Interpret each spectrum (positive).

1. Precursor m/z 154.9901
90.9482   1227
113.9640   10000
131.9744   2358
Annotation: Likely inorganic or metal-containing ion. Confidence 0.80. RT 150 s.

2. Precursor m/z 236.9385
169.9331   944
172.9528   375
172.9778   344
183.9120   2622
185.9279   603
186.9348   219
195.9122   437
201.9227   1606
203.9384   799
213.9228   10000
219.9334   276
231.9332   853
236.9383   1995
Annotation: Likely inorganic or metal-containing ion. Confidence 0.80. RT 151 s.

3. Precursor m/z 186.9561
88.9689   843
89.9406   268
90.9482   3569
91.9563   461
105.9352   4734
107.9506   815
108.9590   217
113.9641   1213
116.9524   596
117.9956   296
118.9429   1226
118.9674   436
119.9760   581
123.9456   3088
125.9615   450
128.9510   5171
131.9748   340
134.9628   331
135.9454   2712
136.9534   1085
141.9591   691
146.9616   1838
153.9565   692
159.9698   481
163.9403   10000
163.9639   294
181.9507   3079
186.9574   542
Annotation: Likely inorganic or metal-containing ion. Confidence 0.80. RT 164 s.

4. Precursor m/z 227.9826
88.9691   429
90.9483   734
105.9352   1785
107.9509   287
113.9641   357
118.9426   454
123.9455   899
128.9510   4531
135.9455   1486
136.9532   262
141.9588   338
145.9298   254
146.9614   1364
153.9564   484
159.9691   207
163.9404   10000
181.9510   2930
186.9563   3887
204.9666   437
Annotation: Likely inorganic or metal-containing ion. Confidence 0.80. RT 170 s.

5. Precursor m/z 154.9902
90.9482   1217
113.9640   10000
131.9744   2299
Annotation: Likely inorganic or metal-containing ion. Confidence 0.80. RT 182 s.

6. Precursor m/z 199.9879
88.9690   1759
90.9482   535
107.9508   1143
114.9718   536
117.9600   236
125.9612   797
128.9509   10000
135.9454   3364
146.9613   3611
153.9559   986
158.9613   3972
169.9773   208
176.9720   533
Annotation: Likely inorganic or metal-containing ion. Confidence 0.80. RT 186 s.

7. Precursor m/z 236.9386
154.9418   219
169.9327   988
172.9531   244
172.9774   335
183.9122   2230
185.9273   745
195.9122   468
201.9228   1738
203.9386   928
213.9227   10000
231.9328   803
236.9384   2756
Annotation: Likely inorganic or metal-containing ion. Confidence 0.80. RT 186 s.

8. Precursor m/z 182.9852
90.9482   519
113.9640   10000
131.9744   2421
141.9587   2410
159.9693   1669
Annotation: Likely inorganic or metal-containing ion. Confidence 0.80. RT 195 s.

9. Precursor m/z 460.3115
75.9915   390
87.0449   620 C4H7O2+
89.0603   10000 C4H9O2+
97.8764   374
117.8995   422
126.0547   346
133.0861   9458 C6H13O3+
177.1117   2822 C8H17O4+
314.3667   472
327.2044   464
394.1492   416
415.2539   5396 C18H39O10+ (loss of C2H7N)
460.3132   2257 C20H46NO10+ (precursor)
Annotation: [M+NH4]+ of C20H42O10; best candidate, uncertain: PEG-10EO, CCOCCOCCOCCOCCOCCOCCOCCOCCOCCO. Confidence 0.53. RT 199 s.
Chance of each structure for C20H42O10 [M+NH4]+: PEG-10EO, CCOCCOCCOCCOCCOCCOCCOCCOCCOCCO 0.53; something else 0.47

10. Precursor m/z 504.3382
87.0448   515 C4H7O2+
89.0603   10000 C4H9O2+
107.0711   237
133.0861   8213 C6H13O3+
133.9731   228
177.1123   2218 C8H17O4+
199.7918   239
221.1387   659 C10H21O5+
239.1519   255
283.1761   524 C12H27O7+
309.1892   267
316.0462   221
359.1156   232
386.4469   256
391.0948   260
415.2524   534
451.4574   250
459.2804   3403 C20H43O11+ (loss of C2H7N)
486.0140   244
504.3381   2197 C22H50NO11+ (precursor)
Annotation: [M+NH4]+ of C22H46O11; best candidate, uncertain: CCOCCOCCOCCOCCOCCOCCOCCOCCOCCOCCO. Confidence 0.64. RT 204 s.
Chance of each structure for C22H46O11 [M+NH4]+: CCOCCOCCOCCOCCOCCOCCOCCOCCOCCOCCO 0.64; OCCOCCOCCOCCOCCCCOCCOCCOCCOCCOCCO 0.03; something else 0.33

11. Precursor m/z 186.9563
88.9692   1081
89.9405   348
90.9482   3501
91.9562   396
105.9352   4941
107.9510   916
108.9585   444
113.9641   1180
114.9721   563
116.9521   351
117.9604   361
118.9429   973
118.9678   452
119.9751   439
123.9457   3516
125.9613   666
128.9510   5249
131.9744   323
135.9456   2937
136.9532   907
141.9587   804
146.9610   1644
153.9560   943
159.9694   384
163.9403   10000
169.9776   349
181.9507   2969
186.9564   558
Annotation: Likely inorganic or metal-containing ion. Confidence 0.80. RT 206 s.

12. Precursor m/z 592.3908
87.0448   1061 C4H7O2+
89.0603   10000 C4H9O2+
107.0705   217
131.0701   424 C6H11O3+
133.0861   7529 C6H13O3+
175.0973   248
177.1122   2256 C8H17O4+
221.1388   302
239.1485   206
283.1744   379
293.0596   202
547.3325   1533 C24H51O13+ (loss of C2H7N)
592.3910   1465 C26H58NO13+ (precursor)
Annotation: Likely formula C26H54O13 ([M+NH4]+, ion C26H58NO13+). Confidence 0.77. RT 215 s.
Chance of each structure for C26H54O13 [M+NH4]+: CCOCCOCCOCCOCCOCCOCCOCCOCCOCCOCCOCCOCCO 0.43; OCCOCCOCCOCCOCCOCCCCOCCOCCOCCOCCOCCOCCO 0.05; something else 0.52

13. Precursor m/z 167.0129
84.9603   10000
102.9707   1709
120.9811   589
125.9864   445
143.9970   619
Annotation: Likely inorganic or metal-containing ion. Confidence 0.80. RT 216 s.

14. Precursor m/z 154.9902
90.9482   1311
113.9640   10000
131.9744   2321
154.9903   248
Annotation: Likely inorganic or metal-containing ion. Confidence 0.80. RT 223 s.

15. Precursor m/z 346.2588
95.0437   384
139.1119   1798 C9H15O+
142.1227   1329 C8H16NO+
155.1068   2223 C9H15O2+
160.1330   3096 C8H18NO2+
162.0917   530 C10H12NO+
173.1178   3372 C9H17O3+
185.8089   452
196.1326   1250
202.1235   463
203.1262   620
206.0820   757
211.1331   2522
215.0819   1361
223.1064   966
232.1546   2318 C11H22NO4+
293.2115   1349 C18H29O3+ (loss of 2 H2O + NH3)
311.2203   707
328.2488   639 C18H34NO4+ (loss of H2O)
346.2588   10000 C18H36NO5+ (precursor)
Annotation: Likely formula C18H35NO5 ([M+H]+, ion C18H36NO5+). Confidence 0.82. RT 239 s.

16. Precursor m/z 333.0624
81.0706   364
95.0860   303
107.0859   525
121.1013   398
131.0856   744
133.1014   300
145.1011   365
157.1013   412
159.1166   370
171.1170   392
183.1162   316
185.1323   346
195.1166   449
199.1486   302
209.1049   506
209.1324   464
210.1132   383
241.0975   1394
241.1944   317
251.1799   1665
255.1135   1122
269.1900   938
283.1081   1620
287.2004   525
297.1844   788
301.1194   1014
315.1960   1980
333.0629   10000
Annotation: Ion formula C12H14N4NaO4S+; adduct and structure open. This ion alone may not settle the call. RT 243 s.

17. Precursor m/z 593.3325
271.1440   342
285.1595   799 C17H21N2O2+
343.1652   4014 C19H23N2O4+
344.1729   10000 C19H24N2O4+•
468.2491   1482 C26H34N3O5+
469.2570   639
593.3333   4924 C33H45N4O6+ (precursor)
Annotation: Likely formula C33H44N4O6 ([M+H]+, ion C33H45N4O6+). Confidence 0.74. RT 244 s.
Chance of each structure for C33H44N4O6 [M+H]+: CCC1=C(C)C(Cc2[nH]c(C=C3N=C(CC4NC(=O)C(C)C4CC)C(C)=C3CCC(=O)O)c(CCC(=O)O)c2C)NC1=O (in silico) 0.16; something else 0.84

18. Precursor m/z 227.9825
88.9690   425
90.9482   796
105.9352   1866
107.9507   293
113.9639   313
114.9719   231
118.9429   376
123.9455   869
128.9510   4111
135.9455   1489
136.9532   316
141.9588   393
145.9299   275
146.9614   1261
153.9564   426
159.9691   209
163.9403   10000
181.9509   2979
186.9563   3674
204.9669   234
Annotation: Likely inorganic or metal-containing ion. Confidence 0.80. RT 247 s.

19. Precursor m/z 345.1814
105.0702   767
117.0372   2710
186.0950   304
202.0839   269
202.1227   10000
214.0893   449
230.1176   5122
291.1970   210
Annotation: Small ions: 105.0702 C8H9+. Formula candidates: C19H25N2O4+ (score 0.31, explains 60%). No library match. RT 252 s.

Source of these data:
Organism: Mus musculus
Mass spectrometer: Q Exactive
Preparation in this study: Fecal pellets extracted with methanol-water (4:1), sulfadimethoxine internal standard; reverse-phase C18 microflow LC-MS, Q Exactive, ESI positive.
Method: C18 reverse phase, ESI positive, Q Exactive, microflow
Health: healthy
Extract: methanol-water (4:1)
Material: feces
Diet phase: returned to normal diet
Treatment: iron-deficient diet
Time: day 26
Title: 09182020 Mouse diet study microflow
